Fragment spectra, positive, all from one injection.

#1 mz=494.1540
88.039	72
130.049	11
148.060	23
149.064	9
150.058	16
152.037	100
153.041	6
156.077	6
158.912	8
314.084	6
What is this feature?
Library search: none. Formula: undetermined. Low-mass fragments fit 130.049 C5H8NO3+, 88.039 C3H6NO2+. Retention 19 s.

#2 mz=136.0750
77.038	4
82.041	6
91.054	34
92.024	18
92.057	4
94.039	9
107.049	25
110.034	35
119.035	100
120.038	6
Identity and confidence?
Composition C8H10NO+; not identified further. This scan alone may not settle the call. Much of the strong signal is not assigned to this ion. Retention 23 s.

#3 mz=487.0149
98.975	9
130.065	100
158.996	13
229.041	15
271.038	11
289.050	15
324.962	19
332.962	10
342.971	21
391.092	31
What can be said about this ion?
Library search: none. Formula: undetermined. Neutral losses: C6H10O5 to 324.962. Low-mass fragments fit 130.065 C9H8N+. Commonly read as 130.065 (indole methylene), though other structures fit. Retention 80 s.

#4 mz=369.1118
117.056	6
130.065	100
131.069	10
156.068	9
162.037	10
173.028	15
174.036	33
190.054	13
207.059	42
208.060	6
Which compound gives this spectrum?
[M+H]+ of C16H20N2O6S, probably 3-Indolylmethyldesulfoglucosinolate, OCC1OC(SC(Cc2c[nH]c3ccccc23)=NO)C(O)C(O)C1O. Retention 81 s.
Ranked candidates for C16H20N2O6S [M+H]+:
- 3-Indolylmethyldesulfoglucosinolate, OCC1OC(SC(Cc2c[nH]c3ccccc23)=NO)C(O)C(O)C1O 0.76
- not listed 0.24
Annotated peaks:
- 130.065: C9H8N+ indolylmethyl (quinolinium)
- 162.037: C9H8NS+
- 173.028: C10H7NS+•
- 174.036: C10H8NS+
- 207.059: C10H11N2OS+ (*SC(Cc1c[nH]c2ccccc12)=NO)

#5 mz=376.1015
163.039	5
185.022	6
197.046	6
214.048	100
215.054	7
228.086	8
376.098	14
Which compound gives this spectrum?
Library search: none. Formula: undetermined. Neutral losses: C6H10O5 to 214.048. Retention 177 s.

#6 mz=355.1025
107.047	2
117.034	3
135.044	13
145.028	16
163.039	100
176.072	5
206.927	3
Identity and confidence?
[M+H]+ of C16H18O9, probably Chlorogenic Acid, O=C(C=Cc1ccc(O)c(O)c1)OC1CC(O)(C(=O)O)CC(O)C1O. Retention 178 s.
Ranked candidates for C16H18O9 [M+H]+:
- Chlorogenic Acid, O=C(C=Cc1ccc(O)c(O)c1)OC1CC(O)(C(=O)O)CC(O)C1O 0.86
- Cryptochlorogenic acid, O=C(C=Cc1ccc(O)c(O)c1)OC1C(O)CC(O)(C(=O)O)CC1O 0.04
- not listed 0.10
Annotated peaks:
- 135.044: C8H7O2+ (*C=Cc1ccc(O)c(O)c1)
- 145.028: C9H5O2+
- 163.039: C9H7O3+ caffeoyl acylium

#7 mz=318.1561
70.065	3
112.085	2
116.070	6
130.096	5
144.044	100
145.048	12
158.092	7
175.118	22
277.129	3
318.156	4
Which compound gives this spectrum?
[M+H]+ of C15H19N5O3; best candidate, uncertain: N-(1H-indolyl-3-carbonyl)-arginine (2), N=C(N)NCCCC(NC(=O)c1c[nH]c2ccccc12)C(=O)O. Retention 179 s.
Ranked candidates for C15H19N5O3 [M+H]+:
- N-(1H-indolyl-3-carbonyl)-arginine (2), N=C(N)NCCCC(NC(=O)c1c[nH]c2ccccc12)C(=O)O 0.55
- not listed 0.45
Annotated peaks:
- 116.070: C5H10NO2+
- 130.096: C5H12N3O+
- 144.044: C9H6NO+
- 158.092: C6H12N3O2+
- 175.118: C6H15N4O2+
- 318.156: C15H20N5O3+ precursor

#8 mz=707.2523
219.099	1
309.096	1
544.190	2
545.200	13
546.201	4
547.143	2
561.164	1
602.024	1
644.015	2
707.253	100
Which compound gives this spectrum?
[M+Na]+ of C32H44O16; a weak lead is Clemastanin B, COc1cc(CC2COC(c3ccc(OC4OC(CO)C(O)C(O)C4O)c(OC)c3)C2CO)ccc1OC1OC(CO)C(O)C(O)C1O or something close to it. Retention 207 s.
Ranked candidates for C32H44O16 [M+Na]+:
- Clemastanin B, COc1cc(CC2COC(c3ccc(OC4OC(CO)C(O)C(O)C4O)c(OC)c3)C2CO)ccc1OC1OC(CO)C(O)C(O)C1O 0.10
- COc1cc(CC2COCC2C(O)c2ccc(OC3OC(CO)C(O)C(O)C3O)c(OC)c2)ccc1OC1OC(CO)C(O)C(O)C1O 0.04
- not listed 0.86
Annotated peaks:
- 219.099: C11H16NaO3+
- 309.096: C15H17O7+
- 544.190: C26H33NaO11+•
- 547.143: C24H28NaO13+
- 707.253: C32H44NaO16+ precursor

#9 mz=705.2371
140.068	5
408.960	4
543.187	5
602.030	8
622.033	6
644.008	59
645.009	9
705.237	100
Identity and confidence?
Tentative composition C32H42NaO16+. This scan alone may not settle the call. Retention 217 s.

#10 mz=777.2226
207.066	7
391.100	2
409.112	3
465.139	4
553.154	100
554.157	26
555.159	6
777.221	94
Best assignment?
[M+Na]+ of C34H42O19; a weak lead is COc1cc(C=CC(=O)OC2OC(COC3OC(CO)C(O)C(O)C3O)C(OC(=O)C=Cc3cc(OC)c(O)c(OC)c3)C(O)C2O)cc(OC)c1O or something close to it. Likely class: Cinnamic acids and derivatives. Retention 223 s.
Ranked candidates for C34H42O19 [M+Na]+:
- 1,2-Disinapoylgentiobiose, COc1cc(C=CC(=O)OC2OC(COC3OC(CO)C(O)C(O)C3O)C(O)C(O)C2OC(=O)C=Cc2cc(OC)c(O)c(OC)c2)cc(OC)c1O 0.21
- Sibiricose A4, COc1cc(C=CC(=O)OC2C(CO)OC(OC3(CO)OC(CO)C(O)C3OC(=O)C=Cc3cc(OC)c(O)c(OC)c3)C(O)C2O)cc(OC)c1O 0.07
- COc1cc(C=CC(=O)OCC2OC(OCC3OC(OC(=O)C=Cc4cc(OC)c(O)c(OC)c4)C(O)C(O)C3O)C(O)C(O)C2O)cc(OC)c1O 0.06
- COc1cc(C=CC(=O)OC2OC(COC3OC(CO)C(O)C(O)C3O)C(OC(=O)C=Cc3cc(OC)c(O)c(OC)c3)C(O)C2O)cc(OC)c1O 0.04
- 3',6-Disinapoylsucrose, COc1cc(C=CC(=O)OCC2OC(OC3(CO)OC(CO)C(O)C3OC(=O)C=Cc3cc(OC)c(O)c(OC)c3)C(O)C(O)C2O)cc(OC)c1O 0.04
- not listed 0.58
Annotated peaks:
- 465.139: C22H25O11+
- 777.221: C34H42NaO19+ precursor

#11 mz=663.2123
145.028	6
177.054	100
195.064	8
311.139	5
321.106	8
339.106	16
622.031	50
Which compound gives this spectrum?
[M+H-H2O]+ of C28H40O19; a weak lead is COc1cc(C=CC(=O)OCC2OC(OC3(CO)OC(CO)C(O)C3O)C(O)C(OC3OC(CO)C(O)C(O)C3O)C2O)ccc1O or something close to it. Retention 226 s.
Annotated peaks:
- 145.028: C9H5O2+
- 177.054: C10H9O3+
- 195.064: C10H11O4+
- 339.106: C16H19O8+

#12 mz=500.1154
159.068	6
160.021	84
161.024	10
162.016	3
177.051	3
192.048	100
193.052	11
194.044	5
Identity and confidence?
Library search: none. Formula candidates: C22H23NNaO11+ (97% of fragment height). Retention 226 s.

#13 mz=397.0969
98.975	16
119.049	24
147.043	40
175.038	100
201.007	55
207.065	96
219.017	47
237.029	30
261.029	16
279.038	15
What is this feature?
Reads as metal adduct ion. Retention 258 s.

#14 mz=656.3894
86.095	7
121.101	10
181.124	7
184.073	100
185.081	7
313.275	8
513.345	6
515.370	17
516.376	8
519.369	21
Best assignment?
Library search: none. Formula: undetermined. Neutral losses: C2H8NO4P to 515.370. Low-mass fragments fit 121.101 C9H13+. Retention 419 s.

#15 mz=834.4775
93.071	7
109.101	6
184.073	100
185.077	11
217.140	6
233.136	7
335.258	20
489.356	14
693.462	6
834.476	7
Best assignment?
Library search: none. Formula: undetermined. Low-mass fragments fit 109.101 C8H13+. Retention 425 s.

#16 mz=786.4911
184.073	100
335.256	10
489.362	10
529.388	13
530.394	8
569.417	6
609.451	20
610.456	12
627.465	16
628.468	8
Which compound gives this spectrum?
A weak lead: PS 35:4;O, C41H72NO11P, [M+H]+. Retention 441 s.
Annotated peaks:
- 335.256: C21H35O3+
- 529.388: C33H53O5+
- 530.394: C29H57NO5P+
- 609.451: C39H61O5+
- 610.456: C35H65NO5P+
- 628.468: C35H67NO6P+

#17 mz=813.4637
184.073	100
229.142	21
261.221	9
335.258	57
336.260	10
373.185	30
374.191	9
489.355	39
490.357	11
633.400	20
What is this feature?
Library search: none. Formula: undetermined. Neutral losses: C6H12O6 to 633.400, C12H20O10 to 489.355. Retention 442 s.

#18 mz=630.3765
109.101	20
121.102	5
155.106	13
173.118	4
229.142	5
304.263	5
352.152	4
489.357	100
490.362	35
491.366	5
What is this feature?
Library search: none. Formula candidates: C39H52NO6+ (79% of fragment height). Neutral losses: C2H8NO4P to 489.357. Low-mass fragments fit 109.101 C8H13+. Retention 444 s.

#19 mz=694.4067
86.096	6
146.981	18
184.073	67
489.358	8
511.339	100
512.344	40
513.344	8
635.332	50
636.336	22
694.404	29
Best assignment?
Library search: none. Formula: undetermined. Neutral losses: C3H9N to 635.332. Low-mass fragments fit 86.096 C5H12N+. Retention 447 s.

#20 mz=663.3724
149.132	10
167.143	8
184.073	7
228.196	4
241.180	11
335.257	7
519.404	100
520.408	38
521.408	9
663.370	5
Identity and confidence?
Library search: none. Formula: undetermined. Low-mass fragments fit 167.143 C11H19O+, 149.132 C11H17+. Retention 451 s.

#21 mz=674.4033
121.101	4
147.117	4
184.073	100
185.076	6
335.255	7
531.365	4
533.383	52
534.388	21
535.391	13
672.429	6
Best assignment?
Tentative composition C34H61NO10P+. Retention 454 s.
Annotated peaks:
- 147.117: C11H15+
- 533.383: C32H53O6+
- 535.391: C32H56O4P+

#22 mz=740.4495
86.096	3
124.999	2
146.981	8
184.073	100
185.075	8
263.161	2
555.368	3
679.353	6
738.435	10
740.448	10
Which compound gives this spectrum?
Tentative composition C39H67NO10P+. Retention 456 s.

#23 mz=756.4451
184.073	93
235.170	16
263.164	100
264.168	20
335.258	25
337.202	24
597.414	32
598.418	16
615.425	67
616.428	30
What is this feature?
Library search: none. Formula: undetermined. Neutral losses: C2H8NO4P to 615.425. Retention 459 s.

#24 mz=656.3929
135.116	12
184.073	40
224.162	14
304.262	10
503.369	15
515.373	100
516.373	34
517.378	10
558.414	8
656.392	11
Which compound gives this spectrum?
Tentative composition C34H59NO9P+. Retention 459 s.
Annotated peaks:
- 135.116: C10H15+
- 304.262: C20H34NO+
- 515.373: C32H51O5+
- 516.373: C32H53O3P+•
- 558.414: C34H56NO5+ (loss of H3PO4)
- 656.392: C34H59NO9P+ precursor

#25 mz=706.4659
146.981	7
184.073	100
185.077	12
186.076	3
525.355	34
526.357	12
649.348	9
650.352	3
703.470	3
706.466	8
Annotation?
Tentative composition C36H69NO10P+. Retention 466 s.

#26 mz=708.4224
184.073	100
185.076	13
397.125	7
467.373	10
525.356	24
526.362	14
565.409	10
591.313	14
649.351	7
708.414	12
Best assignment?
A weak lead: PS O-32:7, C38H62NO9P, [M+H]+. Retention 468 s.
Annotated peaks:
- 467.373: C28H51O5+
- 526.362: C29H53NO5P+
- 649.351: C35H54O9P+ (loss of C3H9N)
- 708.414: C38H63NO9P+ precursor

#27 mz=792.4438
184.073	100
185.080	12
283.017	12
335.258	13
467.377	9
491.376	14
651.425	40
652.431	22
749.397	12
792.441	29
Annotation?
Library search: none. Formula: undetermined. Neutral losses: C2H8NO4P to 651.425. Retention 469 s.

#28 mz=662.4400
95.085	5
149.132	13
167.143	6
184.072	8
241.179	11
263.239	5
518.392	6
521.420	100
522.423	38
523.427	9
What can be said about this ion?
Tentative composition C34H65NO9P+. Retention 472 s.
Annotated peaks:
- 95.085: C7H11+
- 149.132: C11H17+
- 167.143: C11H19O+
- 241.179: C14H25O3+
- 521.420: C32H57O5+

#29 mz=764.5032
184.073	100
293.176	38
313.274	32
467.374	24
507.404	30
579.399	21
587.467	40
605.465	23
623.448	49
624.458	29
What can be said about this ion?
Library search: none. Formula: undetermined. Retention 476 s.

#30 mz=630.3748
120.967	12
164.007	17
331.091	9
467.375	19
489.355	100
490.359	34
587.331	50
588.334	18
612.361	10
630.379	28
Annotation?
C30H58NNaO9P+; most likely C30H58NO9P as [M+Na]+. No structure assigned. Retention 482 s.
Annotated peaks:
- 164.007: C2H8NNaO4P+
- 331.091: C12H21NaO7P+
- 489.355: C28H50NaO5+
- 587.331: C28H53NaO9P+ (loss of C2H5N)
- 612.361: C30H56NNaO8P+ (loss of H2O)
- 630.379: C30H58NNaO9P+ precursor

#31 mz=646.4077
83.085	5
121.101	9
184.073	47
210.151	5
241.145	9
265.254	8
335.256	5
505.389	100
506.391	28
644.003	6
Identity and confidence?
Tentative composition C33H61NO9P+. Likely class: Glycerophospholipids. Retention 491 s.
Annotated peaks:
- 83.085: C6H11+
- 121.101: C9H13+
- 335.256: C21H35O3+
- 505.389: C31H53O5+

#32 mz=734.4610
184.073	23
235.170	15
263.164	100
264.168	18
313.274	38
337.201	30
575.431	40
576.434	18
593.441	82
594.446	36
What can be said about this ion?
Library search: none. Formula: undetermined. Neutral losses: C2H8NO4P to 593.441. Retention 492 s.

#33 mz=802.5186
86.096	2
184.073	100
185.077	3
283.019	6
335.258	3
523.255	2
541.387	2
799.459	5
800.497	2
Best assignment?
C42H77NO11P+; most likely C42H76NO11P as [M+H]+. No structure assigned. Retention 503 s.
Annotated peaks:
- 283.019: C8H12O9P+

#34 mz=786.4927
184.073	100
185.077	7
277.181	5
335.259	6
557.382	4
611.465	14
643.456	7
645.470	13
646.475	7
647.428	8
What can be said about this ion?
Tentative composition C41H73NO11P+. Retention 504 s.
Annotated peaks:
- 335.259: C21H35O3+
- 645.470: C39H65O7+
- 647.428: C34H64O9P+

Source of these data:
Source given for the study: food metagenome
MS platform: maXis
Preparation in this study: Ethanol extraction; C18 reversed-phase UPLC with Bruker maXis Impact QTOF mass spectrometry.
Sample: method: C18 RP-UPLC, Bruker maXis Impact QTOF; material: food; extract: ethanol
Dataset: ONR - Human Diet - QTOF
Tags: food
